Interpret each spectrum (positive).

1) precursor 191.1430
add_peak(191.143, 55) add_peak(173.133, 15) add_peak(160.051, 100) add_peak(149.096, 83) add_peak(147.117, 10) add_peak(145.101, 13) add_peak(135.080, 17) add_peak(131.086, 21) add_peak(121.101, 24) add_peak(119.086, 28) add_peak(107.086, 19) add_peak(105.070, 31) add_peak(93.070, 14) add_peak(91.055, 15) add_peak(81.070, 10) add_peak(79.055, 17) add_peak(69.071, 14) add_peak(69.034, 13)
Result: The ion is C13H19O+. (p = 1.00). CE 27.5.
Structure candidates for C13H18O [M+H]+, most likely first: 4-(6,6-dimethyl-2-bicyclo[3.1.1]hept-2-enyl)but-3-en-2-one, CC(=O)C=CC1=CCC2CC1C2(C)C (0.08) | 4-[(E)-but-2-enylidene]-3,5,5-trimethylcyclohex-2-en-1-one, CC=CC=C1C(C)=CC(=O)CC1(C)C (0.04) | not listed (0.88)
Fragment ions: 191.143 precursor | 173.133 C13H17+ | 149.096 C10H13O+ | 147.117 C11H15+ | 145.101 C11H13+ | 135.080 C9H11O+ | 131.086 C10H11+ | 121.101 C9H13+ | 119.086 C9H11+ | 107.086 C8H11+ | 105.070 C8H9+ | 93.070 C7H9+ | 91.055 C7H7+ | 81.070 C6H9+ | 79.055 C6H7+ | 69.071 C5H9+ | 69.034 C4H5O+

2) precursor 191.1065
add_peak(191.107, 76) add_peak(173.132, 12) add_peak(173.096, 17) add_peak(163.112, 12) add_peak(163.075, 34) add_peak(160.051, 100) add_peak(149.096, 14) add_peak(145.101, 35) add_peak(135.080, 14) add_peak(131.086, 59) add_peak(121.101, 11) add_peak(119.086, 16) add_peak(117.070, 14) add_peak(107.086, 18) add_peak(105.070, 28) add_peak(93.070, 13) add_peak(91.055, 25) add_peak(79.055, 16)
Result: The ion is C12H15O2+. (p = 1.00). CE 27.5.
Fragment ions: 191.107 precursor | 173.096 C12H13O+ | 163.112 C11H15O+ | 163.075 C10H11O2+ | 149.096 C10H13O+ | 145.101 C11H13+ | 135.080 C9H11O+ | 131.086 C10H11+ | 121.101 C9H13+ | 119.086 C9H11+ | 117.070 C9H9+ | 107.086 C8H11+ | 105.070 C8H9+ | 93.070 C7H9+ | 91.055 C7H7+ | 79.055 C6H7+

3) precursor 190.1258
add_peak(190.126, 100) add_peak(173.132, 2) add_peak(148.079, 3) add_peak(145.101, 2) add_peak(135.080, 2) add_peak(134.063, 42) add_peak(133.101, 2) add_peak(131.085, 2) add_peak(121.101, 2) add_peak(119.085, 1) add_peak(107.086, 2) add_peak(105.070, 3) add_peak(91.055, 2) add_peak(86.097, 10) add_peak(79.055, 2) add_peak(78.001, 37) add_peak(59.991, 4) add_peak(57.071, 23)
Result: Likely formula C9H19NOS ([M+H]+, ion C9H20NOS+). (p = 0.84). CE 27.5.
Fragment ions: 190.126 precursor | 148.079 C6H14NOS+ | 134.063 C5H12NOS+ | 121.101 C9H13+ | 107.086 C8H11+ | 91.055 C7H7+ | 86.097 C5H12N+ | 78.001 CH4NOS+ | 59.991 CH2NS+ | 57.071 C4H9+

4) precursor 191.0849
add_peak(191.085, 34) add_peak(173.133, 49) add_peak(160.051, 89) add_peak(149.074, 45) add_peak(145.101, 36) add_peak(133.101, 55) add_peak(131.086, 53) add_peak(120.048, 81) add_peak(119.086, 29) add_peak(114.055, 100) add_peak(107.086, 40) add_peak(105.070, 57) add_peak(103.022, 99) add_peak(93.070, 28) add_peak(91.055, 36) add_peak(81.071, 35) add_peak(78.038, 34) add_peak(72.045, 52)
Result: Ion formula probably C7H15N2O2S+. (p = 0.58). CE 27.5.
Structure candidates for C7H14N2O2S [M+H]+, most likely first: S-[2-(3-aminopropanoylamino)ethyl] ethanethioate, CC(=O)SCCNC(=O)CCN (0.10) | CC(=O)NCCC(=O)SCCN (in silico) (0.04) | not listed (0.86)
Fragment ions: 191.085 precursor | 149.074 C5H13N2OS+ | 120.048 C4H10NOS+ | 114.055 C5H8NO2+ | 103.022 C4H7OS+ | 93.070 C7H9+ | 91.055 C7H7+ | 81.071 C6H9+ | 78.038 C2H8NS+ | 72.045 C3H6NO+

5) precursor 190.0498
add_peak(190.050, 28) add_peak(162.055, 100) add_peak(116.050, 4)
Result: Tentatively Kynurenic acid, O=C(O)c1cc(=O)c2ccccc2[nH]1 (C10H7NO3, [M+H]+). (p = 0.65). CE 27.5.
Structure candidates for C10H7NO3 [M+H]+, most likely first: Kynurenic acid, O=C(O)c1cc(=O)c2ccccc2[nH]1 (0.65) | 8-hydroxy-2-quinolinecarboxylic acid, O=C(O)c1ccc2cccc(O)c2n1 (0.05) | not listed (0.30)
Fragment ions: 190.050 precursor | 162.055 C9H8NO2+

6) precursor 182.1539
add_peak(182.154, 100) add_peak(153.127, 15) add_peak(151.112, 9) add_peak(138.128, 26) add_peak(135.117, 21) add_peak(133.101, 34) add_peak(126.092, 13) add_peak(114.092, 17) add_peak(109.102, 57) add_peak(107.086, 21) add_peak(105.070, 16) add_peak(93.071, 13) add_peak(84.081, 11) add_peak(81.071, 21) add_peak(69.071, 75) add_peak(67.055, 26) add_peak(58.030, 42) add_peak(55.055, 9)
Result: Likely formula C11H19NO ([M+H]+, ion C11H20NO+). (p = 0.84). CE 27.5.
Fragment ions: 182.154 precursor | 153.127 C10H17O+ | 151.112 C10H15O+ | 138.128 C9H16N+ | 135.117 C10H15+ | 133.101 C10H13+ | 126.092 C7H12NO+ | 114.092 C6H12NO+ | 109.102 C8H13+ | 107.086 C8H11+ | 105.070 C8H9+ | 93.071 C7H9+ | 84.081 C5H10N+ | 81.071 C6H9+ | 69.071 C5H9+ | 67.055 C5H7+ | 58.030 C2H4NO+ | 55.055 C4H7+

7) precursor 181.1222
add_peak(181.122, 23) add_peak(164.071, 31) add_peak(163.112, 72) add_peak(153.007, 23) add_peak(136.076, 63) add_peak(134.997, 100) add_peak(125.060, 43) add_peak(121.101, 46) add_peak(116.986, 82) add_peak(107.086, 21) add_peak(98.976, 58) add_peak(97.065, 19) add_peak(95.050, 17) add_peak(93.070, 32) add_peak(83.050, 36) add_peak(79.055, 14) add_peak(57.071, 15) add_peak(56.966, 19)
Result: Likely formula C11H16O2 ([M+H]+, ion C11H17O2+). CE 27.5.

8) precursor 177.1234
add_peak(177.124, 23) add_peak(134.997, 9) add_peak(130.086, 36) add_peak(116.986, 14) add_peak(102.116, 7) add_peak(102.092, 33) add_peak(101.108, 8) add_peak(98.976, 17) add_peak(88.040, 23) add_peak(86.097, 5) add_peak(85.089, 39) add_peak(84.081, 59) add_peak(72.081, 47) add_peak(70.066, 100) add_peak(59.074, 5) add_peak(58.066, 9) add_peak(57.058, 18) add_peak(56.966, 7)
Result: Ion formula probably C7H17N2O3+. (p = 0.80). CE 27.5.
Fragment ions: 177.124 precursor | 130.086 C6H12NO2+ | 102.092 C5H12NO+ | 101.108 C5H13N2+ | 88.040 C3H6NO2+ | 86.097 C5H12N+ | 84.081 C5H10N+ | 72.081 C4H10N+ | 70.066 C4H8N+ | 58.066 C3H8N+

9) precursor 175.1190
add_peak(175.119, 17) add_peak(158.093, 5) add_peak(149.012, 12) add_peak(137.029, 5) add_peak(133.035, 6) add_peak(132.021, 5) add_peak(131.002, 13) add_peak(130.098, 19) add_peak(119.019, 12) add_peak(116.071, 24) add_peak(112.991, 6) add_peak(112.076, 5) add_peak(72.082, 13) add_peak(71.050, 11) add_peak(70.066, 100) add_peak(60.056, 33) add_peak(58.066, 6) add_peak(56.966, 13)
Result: Likely Arginine, NC(N)=NCCCC(N)C(=O)O (C6H14N4O2, [M+H]+). (p = 0.83). CE 27.5.
Structure candidates for C6H14N4O2 [M+H]+, most likely first: Arginine, NC(N)=NCCCC(N)C(=O)O (0.83) | not listed (0.17)
Fragment ions: 175.119 precursor | 158.093 C6H12N3O2+ | 130.098 C5H12N3O+ | 116.071 C5H10NO2+ (*CCCC(N)C(=O)O) | 72.082 C4H10N+ | 71.050 C4H7O+ | 70.066 C4H8N+ | 58.066 C3H8N+

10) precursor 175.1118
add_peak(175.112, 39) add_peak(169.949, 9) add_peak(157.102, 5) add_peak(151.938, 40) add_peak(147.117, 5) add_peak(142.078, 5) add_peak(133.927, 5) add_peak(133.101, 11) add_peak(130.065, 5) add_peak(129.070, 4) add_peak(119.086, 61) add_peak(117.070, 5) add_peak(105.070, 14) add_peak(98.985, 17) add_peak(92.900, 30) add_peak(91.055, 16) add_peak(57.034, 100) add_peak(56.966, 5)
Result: Ion formula probably C12H15O+. This spectrum alone may not be enough to confirm it. (p = 0.82). CE 27.5.
Fragment ions: 175.112 precursor | 157.102 C12H13+ | 147.117 C11H15+ | 133.101 C10H13+ | 129.070 C10H9+ | 119.086 C9H11+ | 117.070 C9H9+ | 105.070 C8H9+ | 91.055 C7H7+ | 57.034 C3H5O+

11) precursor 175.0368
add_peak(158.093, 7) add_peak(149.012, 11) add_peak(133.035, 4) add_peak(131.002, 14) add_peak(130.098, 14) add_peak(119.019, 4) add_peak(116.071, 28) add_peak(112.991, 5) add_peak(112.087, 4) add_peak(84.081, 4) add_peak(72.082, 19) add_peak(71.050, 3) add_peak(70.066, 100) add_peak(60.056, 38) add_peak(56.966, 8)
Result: No confident match or formula. CE 27.5.

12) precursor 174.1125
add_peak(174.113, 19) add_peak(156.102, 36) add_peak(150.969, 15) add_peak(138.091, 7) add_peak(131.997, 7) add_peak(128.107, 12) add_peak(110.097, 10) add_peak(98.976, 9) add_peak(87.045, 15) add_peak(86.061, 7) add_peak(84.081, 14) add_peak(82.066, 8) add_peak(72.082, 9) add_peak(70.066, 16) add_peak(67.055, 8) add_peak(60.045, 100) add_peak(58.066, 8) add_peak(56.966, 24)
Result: Likely formula C8H15NO3 ([M+H]+, ion C8H16NO3+). (p = 0.84). CE 27.5.
Fragment ions: 174.113 precursor | 156.102 C8H14NO2+ | 138.091 C8H12NO+ | 128.107 C7H14NO+ | 110.097 C7H12N+ | 87.045 C4H7O2+ | 86.061 C4H8NO+ | 84.081 C5H10N+ | 82.066 C5H8N+ | 72.082 C4H10N+ | 70.066 C4H8N+ | 67.055 C5H7+ | 60.045 C2H6NO+ | 58.066 C3H8N+

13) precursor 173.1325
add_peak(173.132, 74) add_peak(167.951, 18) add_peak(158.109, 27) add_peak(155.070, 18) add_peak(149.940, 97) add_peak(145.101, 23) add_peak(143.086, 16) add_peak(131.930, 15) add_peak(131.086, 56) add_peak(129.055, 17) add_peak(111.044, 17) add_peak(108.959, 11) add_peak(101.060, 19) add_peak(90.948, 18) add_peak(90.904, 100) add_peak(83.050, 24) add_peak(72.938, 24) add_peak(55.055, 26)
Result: Ion formula probably C13H17+. Some main peaks are unassigned, so the spectrum may be mixed. CE 27.5.

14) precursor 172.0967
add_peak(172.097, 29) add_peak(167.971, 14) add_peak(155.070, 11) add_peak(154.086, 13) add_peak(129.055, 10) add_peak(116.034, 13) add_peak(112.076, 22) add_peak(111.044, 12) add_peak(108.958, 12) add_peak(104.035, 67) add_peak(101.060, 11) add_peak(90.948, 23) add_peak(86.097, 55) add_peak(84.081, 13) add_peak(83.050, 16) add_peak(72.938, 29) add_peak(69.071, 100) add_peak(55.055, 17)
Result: Likely formula C8H13NO3 ([M+H]+, ion C8H14NO3+). (p = 0.77). CE 27.5.
Fragment ions: 172.097 precursor | 155.070 C8H11O3+ | 154.086 C8H12NO2+ | 129.055 C6H9O3+ | 116.034 C4H6NO3+ | 112.076 C6H10NO+ | 111.044 C6H7O2+ | 104.035 C3H6NO3+ | 101.060 C5H9O2+ | 86.097 C5H12N+ | 84.081 C5H10N+ | 83.050 C5H7O+ | 69.071 C5H9+ | 55.055 C4H7+

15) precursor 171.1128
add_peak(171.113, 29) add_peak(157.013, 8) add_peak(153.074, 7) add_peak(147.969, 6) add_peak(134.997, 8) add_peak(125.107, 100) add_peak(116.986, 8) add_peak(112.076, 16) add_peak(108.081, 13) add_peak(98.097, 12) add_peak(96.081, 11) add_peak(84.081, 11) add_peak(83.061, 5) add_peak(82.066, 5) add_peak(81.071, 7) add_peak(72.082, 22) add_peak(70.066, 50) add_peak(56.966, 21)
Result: Likely formula C8H14N2O2 ([M+H]+, ion C8H15N2O2+). (p = 0.84). CE 27.5.
Fragment ions: 171.113 precursor | 125.107 C7H13N2+ | 112.076 C6H10NO+ | 108.081 C7H10N+ | 98.097 C6H12N+ | 96.081 C6H10N+ | 84.081 C5H10N+ | 83.061 C4H7N2+ | 82.066 C5H8N+ | 81.071 C6H9+ | 72.082 C4H10N+ | 70.066 C4H8N+

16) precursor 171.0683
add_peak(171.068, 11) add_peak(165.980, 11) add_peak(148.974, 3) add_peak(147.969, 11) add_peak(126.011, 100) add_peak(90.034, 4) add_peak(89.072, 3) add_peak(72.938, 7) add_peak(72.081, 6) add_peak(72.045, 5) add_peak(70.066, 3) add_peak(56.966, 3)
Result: Ion formula probably C8H12ClN2+. (p = 0.57). CE 27.5.
Fragment ions: 171.068 precursor | 126.011 C6H5ClN+ | 72.081 C4H10N+

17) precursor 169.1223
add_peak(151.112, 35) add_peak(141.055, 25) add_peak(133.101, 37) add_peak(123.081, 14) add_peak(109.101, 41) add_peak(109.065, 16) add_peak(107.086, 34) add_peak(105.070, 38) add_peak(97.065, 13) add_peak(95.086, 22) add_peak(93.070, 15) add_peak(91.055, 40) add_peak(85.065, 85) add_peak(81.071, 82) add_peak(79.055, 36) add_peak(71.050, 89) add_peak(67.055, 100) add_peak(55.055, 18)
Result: Possibly a dimer of the ion at 85.065. Mass differences fit H2O to 151.112, 2 H2O to 133.101, C2H6O to 123.081, C2H4O2 to 109.101. Fragments with one fitting formula: 151.112 C10H15O+, 123.081 C8H11O+, 109.101 C8H13+, 109.065 C7H9O+, 107.086 C8H11+, 97.065 C6H9O+, 95.086 C7H11+, 93.070 C7H9+, 85.065 C5H9O+. CE 27.5.

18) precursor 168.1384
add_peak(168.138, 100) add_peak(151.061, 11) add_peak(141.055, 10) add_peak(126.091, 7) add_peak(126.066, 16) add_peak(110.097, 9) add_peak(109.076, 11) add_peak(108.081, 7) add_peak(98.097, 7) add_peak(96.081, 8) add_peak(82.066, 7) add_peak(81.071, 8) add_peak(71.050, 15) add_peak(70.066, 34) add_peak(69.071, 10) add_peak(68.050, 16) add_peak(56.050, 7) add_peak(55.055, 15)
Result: Likely formula C10H17NO ([M+H]+, ion C10H18NO+). (p = 0.81). CE 27.5.
Fragment ions: 168.138 precursor | 126.091 C7H12NO+ | 110.097 C7H12N+ | 108.081 C7H10N+ | 98.097 C6H12N+ | 96.081 C6H10N+ | 82.066 C5H8N+ | 81.071 C6H9+ | 71.050 C4H7O+ | 70.066 C4H8N+ | 69.071 C5H9+ | 68.050 C4H6N+ | 56.050 C3H6N+ | 55.055 C4H7+

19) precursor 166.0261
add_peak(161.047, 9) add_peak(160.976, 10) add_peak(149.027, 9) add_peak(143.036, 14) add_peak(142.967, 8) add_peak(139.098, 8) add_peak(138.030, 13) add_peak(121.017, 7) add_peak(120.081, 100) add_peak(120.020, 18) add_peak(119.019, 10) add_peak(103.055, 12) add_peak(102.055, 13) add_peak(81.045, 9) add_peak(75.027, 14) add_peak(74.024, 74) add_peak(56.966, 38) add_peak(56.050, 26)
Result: Mass differences fit CO to 138.030, CH2O2 to 120.020. Fragments with one fitting formula: 138.030 C5H4N3O2+, 102.055 C4H8NO2+. CE 27.5.

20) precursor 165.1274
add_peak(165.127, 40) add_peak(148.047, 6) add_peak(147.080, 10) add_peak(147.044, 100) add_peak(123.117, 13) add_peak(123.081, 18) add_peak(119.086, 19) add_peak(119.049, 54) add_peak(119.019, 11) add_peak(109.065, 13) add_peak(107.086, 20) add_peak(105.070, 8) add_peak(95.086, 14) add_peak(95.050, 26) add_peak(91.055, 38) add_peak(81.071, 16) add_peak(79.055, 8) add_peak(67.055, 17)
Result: The ion is C11H17O+. (p = 1.00). CE 27.5.
Fragment ions: 165.127 precursor | 123.117 C9H15+ | 123.081 C8H11O+ | 119.086 C9H11+ | 109.065 C7H9O+ | 107.086 C8H11+ | 105.070 C8H9+ | 95.086 C7H11+ | 95.050 C6H7O+ | 91.055 C7H7+ | 81.071 C6H9+ | 79.055 C6H7+ | 67.055 C5H7+

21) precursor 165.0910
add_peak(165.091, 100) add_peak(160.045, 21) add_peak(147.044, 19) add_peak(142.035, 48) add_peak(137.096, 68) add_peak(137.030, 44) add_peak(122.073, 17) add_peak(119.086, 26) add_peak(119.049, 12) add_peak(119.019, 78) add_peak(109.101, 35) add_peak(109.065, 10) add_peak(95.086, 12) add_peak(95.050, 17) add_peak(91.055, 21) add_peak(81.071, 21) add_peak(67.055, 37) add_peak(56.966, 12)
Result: The ion is C10H13O2+. (p = 1.00). CE 27.5.
Fragment ions: 165.091 precursor | 137.096 C9H13O+ | 122.073 C8H10O+• | 119.086 C9H11+ | 119.049 C8H7O+ | 109.101 C8H13+ | 109.065 C7H9O+ | 95.086 C7H11+ | 95.050 C6H7O+ | 91.055 C7H7+ | 81.071 C6H9+ | 67.055 C5H7+

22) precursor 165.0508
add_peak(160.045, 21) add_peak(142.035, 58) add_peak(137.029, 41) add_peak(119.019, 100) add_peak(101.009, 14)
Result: Probably not a sample metabolite as such: magnesium adduct ion, MgC6H9N2O2+. (p = 0.76). CE 27.5.

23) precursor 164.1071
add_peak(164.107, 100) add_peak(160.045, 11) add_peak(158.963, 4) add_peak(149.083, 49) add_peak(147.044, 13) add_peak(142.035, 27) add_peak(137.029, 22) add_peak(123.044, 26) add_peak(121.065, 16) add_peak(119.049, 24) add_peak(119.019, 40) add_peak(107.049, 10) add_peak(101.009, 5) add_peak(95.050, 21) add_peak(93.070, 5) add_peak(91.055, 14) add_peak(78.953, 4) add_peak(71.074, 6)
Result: The ion is C10H14NO+. CE 27.5.

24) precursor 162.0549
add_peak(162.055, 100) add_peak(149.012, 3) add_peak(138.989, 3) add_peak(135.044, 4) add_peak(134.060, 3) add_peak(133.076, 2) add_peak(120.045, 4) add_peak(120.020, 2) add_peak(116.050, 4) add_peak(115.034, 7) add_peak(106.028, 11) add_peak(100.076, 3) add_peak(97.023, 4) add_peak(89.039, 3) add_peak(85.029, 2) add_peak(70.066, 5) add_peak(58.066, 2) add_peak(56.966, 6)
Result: Likely formula C9H7NO2 ([M+H]+, ion C9H8NO2+). CE 27.5.

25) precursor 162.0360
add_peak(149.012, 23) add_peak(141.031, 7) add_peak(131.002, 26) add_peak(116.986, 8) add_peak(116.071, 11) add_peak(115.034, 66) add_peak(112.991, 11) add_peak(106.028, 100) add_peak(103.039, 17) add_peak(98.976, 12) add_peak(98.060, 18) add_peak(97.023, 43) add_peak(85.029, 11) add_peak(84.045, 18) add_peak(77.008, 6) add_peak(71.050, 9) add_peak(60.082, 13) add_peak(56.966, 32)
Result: Fragments with one fitting formula: 103.039 C4H7O3+, 85.029 C4H5O2+. CE 27.5.

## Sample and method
Source given for the study: Vachellia farnesiana
Acquired on: Q Exactive
Dataset: Reference metabolome of Vachellia farnesiana, several tissues, redundant spectra removed
